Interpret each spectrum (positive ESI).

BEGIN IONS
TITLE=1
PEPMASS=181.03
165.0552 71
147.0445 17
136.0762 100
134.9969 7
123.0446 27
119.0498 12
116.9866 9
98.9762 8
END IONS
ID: Reads as calcium adduct ion (CaC9H10Na+). A better scan would help confirm this. tR 10.2 min.

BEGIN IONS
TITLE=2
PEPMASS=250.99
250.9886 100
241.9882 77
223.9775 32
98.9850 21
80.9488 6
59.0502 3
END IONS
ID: Likely inorganic or metal-containing ion. tR 10.3 min.

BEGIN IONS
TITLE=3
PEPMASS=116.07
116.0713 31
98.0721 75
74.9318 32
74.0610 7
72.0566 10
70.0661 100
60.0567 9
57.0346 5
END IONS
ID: By mass alone: 74.0610 C3H8NO+, 70.0661 C4H8N+. Possible markers: 70.0661 (proline immonium). No confident formula. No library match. tR 10.3 min.

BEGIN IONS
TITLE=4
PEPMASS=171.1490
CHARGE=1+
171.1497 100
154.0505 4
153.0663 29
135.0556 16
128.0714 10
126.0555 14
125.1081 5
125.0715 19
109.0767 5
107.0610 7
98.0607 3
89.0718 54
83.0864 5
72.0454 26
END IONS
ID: By mass alone: 125.1081 C7H13N2+, 98.0607 C5H8NO+, 89.0718 C3H9N2O+, 83.0864 C6H11+, 72.0454 C3H6NO+. No confident formula. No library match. tR 10.4 min.

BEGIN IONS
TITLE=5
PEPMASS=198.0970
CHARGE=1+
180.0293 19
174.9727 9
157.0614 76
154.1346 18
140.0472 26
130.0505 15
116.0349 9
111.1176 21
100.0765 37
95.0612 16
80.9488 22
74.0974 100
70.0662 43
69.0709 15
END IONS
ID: By mass alone: 111.1176 C8H15+, 100.0765 C5H10NO+, 74.0974 C4H12N+, 70.0662 C4H8N+, 69.0709 C5H9+. Possible markers: 70.0662 (proline immonium). No confident formula. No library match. tR 10.4 min.

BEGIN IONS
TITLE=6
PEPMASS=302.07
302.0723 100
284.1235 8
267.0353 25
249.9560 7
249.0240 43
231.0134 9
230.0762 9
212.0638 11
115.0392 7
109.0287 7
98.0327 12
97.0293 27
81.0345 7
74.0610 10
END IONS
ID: By mass alone: 115.0392 C5H7O3+, 97.0293 C5H5O2+, 81.0345 C5H5O+, 74.0610 C3H8NO+. No confident formula. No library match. tR 10.5 min.

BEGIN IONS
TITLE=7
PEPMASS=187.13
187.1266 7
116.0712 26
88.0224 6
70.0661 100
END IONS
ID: No confident formula. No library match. tR 10.6 min.

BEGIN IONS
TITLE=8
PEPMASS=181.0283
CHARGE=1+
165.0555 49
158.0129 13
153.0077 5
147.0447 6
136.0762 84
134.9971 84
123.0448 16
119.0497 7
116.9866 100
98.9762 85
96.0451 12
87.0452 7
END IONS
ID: Reads as calcium adduct ion (CaC6H9N2O2+). tR 10.6 min.

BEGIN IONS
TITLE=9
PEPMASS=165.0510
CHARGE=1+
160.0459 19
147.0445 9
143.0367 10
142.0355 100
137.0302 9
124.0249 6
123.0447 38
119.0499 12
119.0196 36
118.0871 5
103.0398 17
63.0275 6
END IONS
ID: Reads as magnesium adduct ion (MgC6H9N2O2+). tR 10.7 min.

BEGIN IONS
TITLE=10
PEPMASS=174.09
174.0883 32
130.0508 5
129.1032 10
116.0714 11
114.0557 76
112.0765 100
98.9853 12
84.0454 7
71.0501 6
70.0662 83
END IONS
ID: By mass alone: 116.0714 C5H10NO2+, 114.0557 C5H8NO2+, 112.0765 C6H10NO+, 84.0454 C4H6NO+, 71.0501 C4H7O+, 70.0662 C4H8N+. Possible markers: 70.0662 (proline immonium). No confident formula. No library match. tR 10.7 min.

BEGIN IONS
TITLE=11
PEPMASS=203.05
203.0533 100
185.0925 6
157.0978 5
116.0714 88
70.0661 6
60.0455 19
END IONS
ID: By mass alone: 116.0714 C5H10NO2+, 70.0661 C4H8N+, 60.0455 C2H6NO+. No confident formula. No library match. tR 10.7 min.

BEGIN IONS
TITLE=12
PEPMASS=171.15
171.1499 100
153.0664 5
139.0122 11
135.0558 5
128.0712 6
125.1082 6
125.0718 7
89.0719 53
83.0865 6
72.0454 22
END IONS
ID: By mass alone: 125.1082 C7H13N2+, 89.0719 C3H9N2O+, 83.0865 C6H11+, 72.0454 C3H6NO+. No confident formula. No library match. tR 10.7 min.

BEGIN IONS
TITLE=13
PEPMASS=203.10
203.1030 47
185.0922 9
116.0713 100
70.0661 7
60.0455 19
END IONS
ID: By mass alone: 60.0455 C2H6NO+. No confident formula. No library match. tR 10.7 min.

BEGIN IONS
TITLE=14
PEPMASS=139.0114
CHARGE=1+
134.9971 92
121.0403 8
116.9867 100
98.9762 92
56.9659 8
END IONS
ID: Likely inorganic or metal-containing ion. tR 10.7 min.

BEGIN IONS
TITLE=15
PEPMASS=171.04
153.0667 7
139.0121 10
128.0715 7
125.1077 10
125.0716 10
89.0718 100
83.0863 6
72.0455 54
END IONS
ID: By mass alone: 72.0455 C3H6NO+. No confident formula. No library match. tR 10.7 min.

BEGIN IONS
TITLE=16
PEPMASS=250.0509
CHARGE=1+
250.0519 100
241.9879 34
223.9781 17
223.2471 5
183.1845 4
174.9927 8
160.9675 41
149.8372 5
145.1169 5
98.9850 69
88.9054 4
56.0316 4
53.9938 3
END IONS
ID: Likely inorganic or metal-containing ion. tR 10.8 min.

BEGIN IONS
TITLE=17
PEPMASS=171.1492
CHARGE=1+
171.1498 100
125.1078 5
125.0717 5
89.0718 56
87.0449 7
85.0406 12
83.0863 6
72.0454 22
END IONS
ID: By mass alone: 125.1078 C7H13N2+, 89.0718 C3H9N2O+, 85.0406 C3H5N2O+, 83.0863 C6H11+, 72.0454 C3H6NO+. No confident formula. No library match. tR 10.9 min.

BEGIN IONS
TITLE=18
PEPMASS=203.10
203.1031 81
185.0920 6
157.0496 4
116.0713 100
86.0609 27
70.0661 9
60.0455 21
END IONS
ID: By mass alone: 60.0455 C2H6NO+. No confident formula. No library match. tR 10.9 min.

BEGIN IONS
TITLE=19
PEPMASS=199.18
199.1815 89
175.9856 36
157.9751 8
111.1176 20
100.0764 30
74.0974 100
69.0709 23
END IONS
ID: By mass alone: 111.1176 C8H15+, 100.0764 C5H10NO+, 74.0974 C4H12N+, 69.0709 C5H9+. No confident formula. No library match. tR 10.9 min.

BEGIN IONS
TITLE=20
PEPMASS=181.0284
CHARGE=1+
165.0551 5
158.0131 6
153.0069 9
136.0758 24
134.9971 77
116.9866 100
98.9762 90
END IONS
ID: Reads as calcium adduct ion (CaC6H9N2O2+). tR 11.0 min.

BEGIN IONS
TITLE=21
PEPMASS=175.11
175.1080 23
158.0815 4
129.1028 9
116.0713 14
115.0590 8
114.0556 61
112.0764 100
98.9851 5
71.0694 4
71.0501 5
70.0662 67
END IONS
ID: By mass alone: 116.0713 C5H10NO2+, 114.0556 C5H8NO2+, 112.0764 C6H10NO+, 70.0662 C4H8N+. Possible markers: 70.0662 (proline immonium). No confident formula. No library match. tR 11.0 min.

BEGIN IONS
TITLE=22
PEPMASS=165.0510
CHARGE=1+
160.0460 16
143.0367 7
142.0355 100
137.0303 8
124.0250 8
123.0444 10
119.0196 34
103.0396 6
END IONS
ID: Reads as magnesium adduct ion (MgC6H9N2O2+). tR 11.0 min.

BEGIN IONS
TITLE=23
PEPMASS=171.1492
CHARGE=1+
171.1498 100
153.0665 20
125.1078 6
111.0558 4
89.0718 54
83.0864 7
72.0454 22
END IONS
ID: By mass alone: 125.1078 C7H13N2+, 89.0718 C3H9N2O+, 83.0864 C6H11+, 72.0454 C3H6NO+. No confident formula. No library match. tR 11.1 min.

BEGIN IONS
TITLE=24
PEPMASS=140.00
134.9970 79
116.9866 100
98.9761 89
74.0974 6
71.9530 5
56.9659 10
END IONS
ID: Likely inorganic or metal-containing ion. tR 11.1 min.

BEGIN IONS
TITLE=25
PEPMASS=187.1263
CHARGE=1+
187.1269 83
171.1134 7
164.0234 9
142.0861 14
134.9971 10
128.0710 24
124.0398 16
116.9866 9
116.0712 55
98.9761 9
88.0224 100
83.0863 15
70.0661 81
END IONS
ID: By mass alone: 83.0863 C6H11+, 70.0661 C4H8N+. Possible markers: 70.0661 (proline immonium). No confident formula. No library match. tR 11.1 min.

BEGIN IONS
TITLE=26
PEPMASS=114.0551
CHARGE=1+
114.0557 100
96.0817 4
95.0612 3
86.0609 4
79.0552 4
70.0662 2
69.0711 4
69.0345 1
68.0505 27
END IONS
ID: By mass alone: 86.0609 C4H8NO+, 70.0662 C4H8N+, 68.0505 C4H6N+. No confident formula. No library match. tR 11.2 min.

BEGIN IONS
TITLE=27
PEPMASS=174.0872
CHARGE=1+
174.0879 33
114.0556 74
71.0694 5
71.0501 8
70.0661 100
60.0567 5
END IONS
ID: By mass alone: 114.0556 C5H8NO2+, 71.0501 C4H7O+, 70.0661 C4H8N+. Possible markers: 70.0661 (proline immonium). No confident formula. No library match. tR 11.2 min.

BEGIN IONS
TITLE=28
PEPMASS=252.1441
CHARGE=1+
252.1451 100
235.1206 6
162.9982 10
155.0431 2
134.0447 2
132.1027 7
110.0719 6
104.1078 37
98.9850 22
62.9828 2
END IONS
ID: By mass alone: 132.1027 C6H14NO2+, 104.1078 C5H14NO+. Possible markers: 104.1078 (choline). No confident formula. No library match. tR 11.2 min.

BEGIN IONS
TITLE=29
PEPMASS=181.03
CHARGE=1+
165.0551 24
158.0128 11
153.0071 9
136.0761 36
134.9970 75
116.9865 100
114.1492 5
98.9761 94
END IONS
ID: Reads as calcium adduct ion (CaC9H10Na+). tR 11.3 min.

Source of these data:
Organism: Flavobacterium_sp
MS platform: Q Exactive
Preparation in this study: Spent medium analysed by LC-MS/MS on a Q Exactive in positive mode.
Sample metadata: strain: URHB0058; material: spent medium; treatment: bacterial isolate incubation in plant exudates; method: Q Exactive, positive mode, LC-MS/MS
Title: Avena isolates exudates uptake
